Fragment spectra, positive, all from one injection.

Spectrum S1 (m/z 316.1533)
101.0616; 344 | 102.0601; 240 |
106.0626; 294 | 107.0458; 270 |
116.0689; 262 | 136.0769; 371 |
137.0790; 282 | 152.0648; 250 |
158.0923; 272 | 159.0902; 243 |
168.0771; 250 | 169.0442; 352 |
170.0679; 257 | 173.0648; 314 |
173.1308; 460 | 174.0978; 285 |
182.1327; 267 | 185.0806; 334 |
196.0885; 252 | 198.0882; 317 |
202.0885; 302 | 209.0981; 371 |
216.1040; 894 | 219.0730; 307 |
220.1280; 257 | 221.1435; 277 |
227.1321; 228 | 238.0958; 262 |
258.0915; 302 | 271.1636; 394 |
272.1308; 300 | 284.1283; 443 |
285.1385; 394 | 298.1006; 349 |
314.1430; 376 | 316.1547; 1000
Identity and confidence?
Ion formula probably C18H22NO4+. Elutes at 105 s.

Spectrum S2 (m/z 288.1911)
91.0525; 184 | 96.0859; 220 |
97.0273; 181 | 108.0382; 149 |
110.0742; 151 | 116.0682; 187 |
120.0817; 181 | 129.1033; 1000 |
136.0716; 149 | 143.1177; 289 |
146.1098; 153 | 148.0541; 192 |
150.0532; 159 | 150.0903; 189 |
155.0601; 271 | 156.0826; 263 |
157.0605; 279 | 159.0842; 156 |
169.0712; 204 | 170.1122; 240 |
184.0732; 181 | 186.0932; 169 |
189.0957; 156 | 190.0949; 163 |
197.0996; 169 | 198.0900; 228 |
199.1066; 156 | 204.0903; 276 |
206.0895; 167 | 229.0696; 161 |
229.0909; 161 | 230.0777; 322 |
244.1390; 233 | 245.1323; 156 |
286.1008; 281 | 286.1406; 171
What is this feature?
Ion formula probably C13H26N3O4+. A better scan would help confirm this. Elutes at 154 s.

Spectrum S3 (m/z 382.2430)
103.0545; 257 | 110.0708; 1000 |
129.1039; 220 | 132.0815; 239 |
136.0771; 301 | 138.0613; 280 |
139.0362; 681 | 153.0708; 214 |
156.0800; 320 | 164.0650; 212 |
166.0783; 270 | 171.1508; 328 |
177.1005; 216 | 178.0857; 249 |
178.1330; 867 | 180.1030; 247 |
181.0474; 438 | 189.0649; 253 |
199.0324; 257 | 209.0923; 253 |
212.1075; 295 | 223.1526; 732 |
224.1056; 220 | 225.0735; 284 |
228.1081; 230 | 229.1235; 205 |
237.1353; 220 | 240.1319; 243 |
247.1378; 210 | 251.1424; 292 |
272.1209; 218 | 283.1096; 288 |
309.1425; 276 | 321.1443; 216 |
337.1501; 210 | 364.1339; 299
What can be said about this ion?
Likely formula C18H31N5O4 ([M+H]+, ion C18H32N5O4+). A better scan would help confirm this. Elutes at 142 s.
Structure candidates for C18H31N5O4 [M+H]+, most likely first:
CC(C)CC(NC(=O)C(CC(C)C)NC(=O)C(N)Cc1cnc[nH]1)C(=O)O, p=0.10
CCC(C)C(NC(=O)C(NC(=O)C(N)Cc1cnc[nH]1)C(C)CC)C(=O)O, p=0.10
CC(C)CC(N)C(=O)NC(Cc1cnc[nH]1)C(=O)NC(CC(C)C)C(=O)O, p=0.10
CCC(C)C(NC(=O)C(Cc1cnc[nH]1)NC(=O)C(N)CC(C)C)C(=O)O, p=0.07
CCC(C)C(NC(=O)C(N)Cc1cnc[nH]1)C(=O)NC(CC(C)C)C(=O)O, p=0.05
other, p=0.58
Assigned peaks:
103.0545 C8H7+
110.0708 C5H8N3+
139.0362 C5H5N3O2+•
156.0800 C11H10N+
164.0650 C4H10N3O4+
177.1005 C10H13N2O+
178.0857 C10H12NO2+
178.1330 C10H16N3+
181.0474 C9H9O4+
189.0649 C10H9N2O2+
199.0324 C5H5N5O4+•
209.0923 C13H11N3+•
223.1526 C11H19N4O+
224.1056 C15H14NO+
225.0735 C9H11N3O4+•
228.1081 C8H14N5O3+
237.1353 C16H17N2+
240.1319 C11H18N3O3+
247.1378 C9H19N4O4+

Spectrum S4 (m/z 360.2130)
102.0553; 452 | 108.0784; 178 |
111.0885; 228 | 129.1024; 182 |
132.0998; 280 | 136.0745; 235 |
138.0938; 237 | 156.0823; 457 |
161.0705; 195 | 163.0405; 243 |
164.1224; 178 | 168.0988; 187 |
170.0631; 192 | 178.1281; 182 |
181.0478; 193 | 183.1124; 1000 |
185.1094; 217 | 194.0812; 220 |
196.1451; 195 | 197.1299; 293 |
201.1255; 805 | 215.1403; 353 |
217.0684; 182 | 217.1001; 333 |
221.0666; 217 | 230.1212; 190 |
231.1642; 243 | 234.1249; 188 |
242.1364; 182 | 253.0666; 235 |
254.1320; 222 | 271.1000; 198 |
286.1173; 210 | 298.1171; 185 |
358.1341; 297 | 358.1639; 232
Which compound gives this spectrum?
Ion formula probably C16H30N3O6+. A better scan would help confirm this. Elutes at 152 s.

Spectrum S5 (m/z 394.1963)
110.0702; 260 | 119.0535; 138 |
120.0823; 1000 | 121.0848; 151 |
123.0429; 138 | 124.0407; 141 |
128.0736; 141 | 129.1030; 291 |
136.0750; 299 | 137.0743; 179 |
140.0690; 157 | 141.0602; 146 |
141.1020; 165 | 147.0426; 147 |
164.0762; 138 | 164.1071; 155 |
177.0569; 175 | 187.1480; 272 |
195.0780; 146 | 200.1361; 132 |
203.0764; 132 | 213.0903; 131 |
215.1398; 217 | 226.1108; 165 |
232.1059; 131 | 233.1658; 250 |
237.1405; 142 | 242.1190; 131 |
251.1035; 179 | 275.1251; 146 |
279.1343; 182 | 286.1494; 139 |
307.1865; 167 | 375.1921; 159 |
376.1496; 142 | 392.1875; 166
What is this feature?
Ion formula probably C19H28N3O6+. A better scan would help confirm this. Elutes at 161 s.

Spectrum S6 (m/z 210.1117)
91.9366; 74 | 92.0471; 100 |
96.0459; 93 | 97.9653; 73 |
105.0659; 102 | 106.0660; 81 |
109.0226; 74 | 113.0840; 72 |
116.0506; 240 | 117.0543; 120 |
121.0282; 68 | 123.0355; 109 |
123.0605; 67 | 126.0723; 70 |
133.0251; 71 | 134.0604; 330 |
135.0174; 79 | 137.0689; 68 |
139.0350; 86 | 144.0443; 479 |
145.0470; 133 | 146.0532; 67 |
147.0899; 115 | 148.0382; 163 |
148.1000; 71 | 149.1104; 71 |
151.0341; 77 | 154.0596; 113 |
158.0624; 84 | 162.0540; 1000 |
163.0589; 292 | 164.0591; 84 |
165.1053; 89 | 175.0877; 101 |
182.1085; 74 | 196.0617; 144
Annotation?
Likely formula C11H15NO3 ([M+H]+, ion C11H16NO3+). Elutes at 117 s.
Assigned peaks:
121.0282 C7H5O2+ loss of C4H11NO
144.0443 C9H6NO+ loss of C2H10O2
148.0382 C8H6NO2+ loss of C3H10O
162.0540 C9H8NO2+ loss of C2H8O

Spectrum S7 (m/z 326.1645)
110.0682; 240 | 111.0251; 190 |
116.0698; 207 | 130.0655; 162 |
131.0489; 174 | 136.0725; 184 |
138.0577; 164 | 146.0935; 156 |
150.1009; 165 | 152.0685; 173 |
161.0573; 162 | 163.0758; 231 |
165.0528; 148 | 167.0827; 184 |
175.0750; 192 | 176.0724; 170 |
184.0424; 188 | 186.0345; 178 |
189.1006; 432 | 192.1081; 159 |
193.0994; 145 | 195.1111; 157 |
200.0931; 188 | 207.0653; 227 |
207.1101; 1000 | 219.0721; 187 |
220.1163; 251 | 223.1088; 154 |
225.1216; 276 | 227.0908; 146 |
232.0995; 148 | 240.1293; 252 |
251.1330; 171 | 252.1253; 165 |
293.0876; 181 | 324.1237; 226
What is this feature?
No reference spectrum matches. No formula scored well. Neutral losses: C2H5NO2 to 251.1330. Low-mass fragments fit 116.0698 C5H10NO2+. Elutes at 136 s.

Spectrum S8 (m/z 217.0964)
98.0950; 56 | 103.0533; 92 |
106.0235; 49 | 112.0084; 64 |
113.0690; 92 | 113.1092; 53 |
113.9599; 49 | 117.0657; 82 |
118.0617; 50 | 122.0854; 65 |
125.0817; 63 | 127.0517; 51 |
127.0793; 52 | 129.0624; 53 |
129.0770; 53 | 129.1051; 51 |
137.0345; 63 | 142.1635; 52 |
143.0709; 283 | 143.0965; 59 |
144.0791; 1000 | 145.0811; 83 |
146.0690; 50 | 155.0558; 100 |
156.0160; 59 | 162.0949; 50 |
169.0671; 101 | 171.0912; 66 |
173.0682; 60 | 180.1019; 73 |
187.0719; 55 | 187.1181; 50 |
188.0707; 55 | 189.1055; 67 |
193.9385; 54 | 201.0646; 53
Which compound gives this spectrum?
Likely formula C12H12N2O2 ([M+H]+, ion C12H13N2O2+). Elutes at 106 s.
Assigned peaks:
103.0533 C8H7+
113.0690 C5H9N2O+
117.0657 C4H9N2O2+
137.0345 C6H5N2O2+ loss of C6H8
143.0709 C10H9N+•
144.0791 C10H10N+ loss of C2H3NO2
171.0912 C11H11N2+ loss of CH2O2
201.0646 C11H9N2O2+ loss of CH4

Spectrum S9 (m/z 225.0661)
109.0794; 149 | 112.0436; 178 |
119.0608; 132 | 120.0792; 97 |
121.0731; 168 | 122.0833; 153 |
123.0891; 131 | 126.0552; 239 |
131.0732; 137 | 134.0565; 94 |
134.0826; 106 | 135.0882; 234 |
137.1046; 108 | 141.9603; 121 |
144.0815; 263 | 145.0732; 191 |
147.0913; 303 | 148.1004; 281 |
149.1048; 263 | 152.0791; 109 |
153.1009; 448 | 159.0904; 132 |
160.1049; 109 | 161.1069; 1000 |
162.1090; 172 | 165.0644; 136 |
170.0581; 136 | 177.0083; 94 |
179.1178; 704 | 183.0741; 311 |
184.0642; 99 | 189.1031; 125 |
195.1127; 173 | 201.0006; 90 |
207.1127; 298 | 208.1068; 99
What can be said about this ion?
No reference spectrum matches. No formula scored well. Low-mass fragments fit 159.0904 C10H11N2+. Elutes at 156 s.

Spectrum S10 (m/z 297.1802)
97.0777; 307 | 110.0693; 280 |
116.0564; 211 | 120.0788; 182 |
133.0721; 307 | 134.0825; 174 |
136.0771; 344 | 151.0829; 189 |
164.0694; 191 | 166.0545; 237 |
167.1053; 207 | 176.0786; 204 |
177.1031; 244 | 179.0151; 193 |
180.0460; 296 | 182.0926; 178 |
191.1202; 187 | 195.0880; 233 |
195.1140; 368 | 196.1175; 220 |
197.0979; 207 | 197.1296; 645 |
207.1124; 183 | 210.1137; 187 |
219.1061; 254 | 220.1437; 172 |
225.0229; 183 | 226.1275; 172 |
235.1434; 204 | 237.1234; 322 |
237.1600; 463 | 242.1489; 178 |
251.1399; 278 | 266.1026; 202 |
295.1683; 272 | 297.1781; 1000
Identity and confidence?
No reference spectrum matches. No formula scored well. Neutral losses: C2H6O to 251.1399, C2H4O2 to 237.1600. Elutes at 110 s.

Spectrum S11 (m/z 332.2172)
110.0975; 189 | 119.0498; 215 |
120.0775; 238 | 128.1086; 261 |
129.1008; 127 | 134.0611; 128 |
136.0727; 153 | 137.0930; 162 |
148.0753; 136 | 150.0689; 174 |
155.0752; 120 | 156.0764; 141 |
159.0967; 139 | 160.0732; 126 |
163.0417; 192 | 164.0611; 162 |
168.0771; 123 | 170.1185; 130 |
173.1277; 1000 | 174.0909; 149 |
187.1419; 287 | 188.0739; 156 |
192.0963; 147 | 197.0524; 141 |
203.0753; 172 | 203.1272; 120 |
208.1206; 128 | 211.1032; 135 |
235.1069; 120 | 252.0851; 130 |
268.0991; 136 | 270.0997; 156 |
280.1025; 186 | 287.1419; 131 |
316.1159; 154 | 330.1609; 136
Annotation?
The ion is C15H30N3O5+. A better scan would help confirm this. Elutes at 150 s.

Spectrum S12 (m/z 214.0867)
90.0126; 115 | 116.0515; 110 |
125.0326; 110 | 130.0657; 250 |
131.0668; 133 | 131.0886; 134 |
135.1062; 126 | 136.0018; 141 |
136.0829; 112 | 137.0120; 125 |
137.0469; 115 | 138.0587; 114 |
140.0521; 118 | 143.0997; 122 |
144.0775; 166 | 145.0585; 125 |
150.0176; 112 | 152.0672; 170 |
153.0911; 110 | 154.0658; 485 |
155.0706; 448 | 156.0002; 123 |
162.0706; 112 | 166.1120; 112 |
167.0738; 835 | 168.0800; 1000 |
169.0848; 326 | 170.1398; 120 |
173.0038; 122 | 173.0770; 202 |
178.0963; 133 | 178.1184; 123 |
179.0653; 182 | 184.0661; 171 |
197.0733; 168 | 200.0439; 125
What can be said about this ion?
Ion formula probably C13H12NO2+. A better scan would help confirm this. Some main peaks are unassigned, so the spectrum may be mixed. Elutes at 164 s.

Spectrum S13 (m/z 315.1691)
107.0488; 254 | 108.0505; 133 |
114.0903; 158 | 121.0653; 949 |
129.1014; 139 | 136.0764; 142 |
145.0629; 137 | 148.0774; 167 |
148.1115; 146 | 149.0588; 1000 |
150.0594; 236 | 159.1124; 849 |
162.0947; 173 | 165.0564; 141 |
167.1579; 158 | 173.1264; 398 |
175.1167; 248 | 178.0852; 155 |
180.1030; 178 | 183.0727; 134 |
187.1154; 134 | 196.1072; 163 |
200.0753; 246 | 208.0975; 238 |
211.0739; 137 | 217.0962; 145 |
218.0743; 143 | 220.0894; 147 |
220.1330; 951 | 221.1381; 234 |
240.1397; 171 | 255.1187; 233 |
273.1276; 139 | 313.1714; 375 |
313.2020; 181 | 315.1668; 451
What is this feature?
Ion formula probably C18H23N2O3+. Elutes at 147 s.

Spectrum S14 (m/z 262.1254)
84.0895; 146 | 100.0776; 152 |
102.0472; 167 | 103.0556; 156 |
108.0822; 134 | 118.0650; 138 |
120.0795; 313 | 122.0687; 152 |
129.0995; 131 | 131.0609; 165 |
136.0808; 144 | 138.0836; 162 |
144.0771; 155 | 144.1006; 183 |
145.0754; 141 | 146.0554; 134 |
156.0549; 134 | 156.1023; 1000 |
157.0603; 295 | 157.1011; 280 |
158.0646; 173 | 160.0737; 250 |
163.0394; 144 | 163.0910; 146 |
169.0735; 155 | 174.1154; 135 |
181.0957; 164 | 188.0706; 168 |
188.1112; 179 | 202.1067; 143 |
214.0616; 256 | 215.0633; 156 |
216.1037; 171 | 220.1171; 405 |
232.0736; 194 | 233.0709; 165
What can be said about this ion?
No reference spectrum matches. No formula scored well. Low-mass fragments fit 157.1011 C12H13+, 120.0795 C8H10N+, 118.0650 C8H8N+. Often a marker: 120.0795 (phenylalanine immonium); isomers are possible. Elutes at 111 s.

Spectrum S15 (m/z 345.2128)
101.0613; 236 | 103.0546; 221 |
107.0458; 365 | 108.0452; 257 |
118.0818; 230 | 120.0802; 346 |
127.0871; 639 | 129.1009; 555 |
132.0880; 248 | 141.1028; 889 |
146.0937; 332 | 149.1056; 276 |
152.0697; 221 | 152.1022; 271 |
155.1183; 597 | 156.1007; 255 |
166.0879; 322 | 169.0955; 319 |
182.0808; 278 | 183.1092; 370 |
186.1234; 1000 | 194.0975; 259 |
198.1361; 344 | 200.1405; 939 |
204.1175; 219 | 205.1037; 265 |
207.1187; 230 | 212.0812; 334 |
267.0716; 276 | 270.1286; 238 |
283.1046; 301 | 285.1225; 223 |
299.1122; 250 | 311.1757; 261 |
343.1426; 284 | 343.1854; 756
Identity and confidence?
The ion is C15H29N4O5+. A better scan would help confirm this. Elutes at 150 s.

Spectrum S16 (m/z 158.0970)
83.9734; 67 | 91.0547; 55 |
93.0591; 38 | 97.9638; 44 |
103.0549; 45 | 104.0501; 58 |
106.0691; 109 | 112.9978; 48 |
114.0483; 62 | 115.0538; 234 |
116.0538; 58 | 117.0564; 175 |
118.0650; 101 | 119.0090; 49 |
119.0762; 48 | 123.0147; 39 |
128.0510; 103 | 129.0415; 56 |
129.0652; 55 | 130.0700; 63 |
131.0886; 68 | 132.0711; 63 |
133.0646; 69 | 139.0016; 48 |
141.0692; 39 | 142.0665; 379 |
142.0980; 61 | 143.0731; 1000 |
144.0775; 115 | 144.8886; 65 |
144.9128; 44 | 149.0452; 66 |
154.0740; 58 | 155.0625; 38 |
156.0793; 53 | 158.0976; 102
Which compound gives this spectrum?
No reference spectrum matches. No formula scored well. Low-mass fragments fit 118.0650 C8H8N+, 115.0538 C9H7+, 91.0547 C7H7+. Elutes at 164 s.

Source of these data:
Sample origin: Homo sapiens
Acquired on: maXis
Study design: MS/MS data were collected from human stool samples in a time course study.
Method: maXis instrument, MS/MS
Material: stool
Study: Human Stool Study from Human Stool
